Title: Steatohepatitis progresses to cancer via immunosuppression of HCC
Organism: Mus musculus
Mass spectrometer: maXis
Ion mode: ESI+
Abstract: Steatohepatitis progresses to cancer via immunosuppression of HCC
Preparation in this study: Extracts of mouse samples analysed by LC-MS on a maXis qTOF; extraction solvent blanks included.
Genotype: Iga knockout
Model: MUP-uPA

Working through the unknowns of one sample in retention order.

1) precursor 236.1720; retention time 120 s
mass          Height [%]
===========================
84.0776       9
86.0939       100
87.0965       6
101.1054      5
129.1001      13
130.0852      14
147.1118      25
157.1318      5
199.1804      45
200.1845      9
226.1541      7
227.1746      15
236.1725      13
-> Low-mass fragments fit 147.1118 C6H15N2O2+.

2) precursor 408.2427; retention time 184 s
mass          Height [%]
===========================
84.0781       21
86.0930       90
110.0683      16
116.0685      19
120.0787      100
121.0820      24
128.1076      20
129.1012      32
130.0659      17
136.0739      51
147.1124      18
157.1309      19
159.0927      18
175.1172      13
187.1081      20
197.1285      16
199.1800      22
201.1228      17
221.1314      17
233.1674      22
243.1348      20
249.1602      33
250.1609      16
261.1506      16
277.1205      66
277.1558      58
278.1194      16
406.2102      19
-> Low-mass fragments fit 147.1124 C6H15N2O2+, 129.1012 C6H13N2O+.

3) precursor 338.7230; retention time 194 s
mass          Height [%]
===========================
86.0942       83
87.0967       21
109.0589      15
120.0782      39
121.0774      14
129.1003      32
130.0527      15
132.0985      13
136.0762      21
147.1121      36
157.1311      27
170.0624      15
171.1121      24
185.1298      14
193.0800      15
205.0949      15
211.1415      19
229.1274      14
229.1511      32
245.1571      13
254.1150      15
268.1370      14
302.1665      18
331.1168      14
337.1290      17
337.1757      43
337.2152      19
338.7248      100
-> Unassigned.
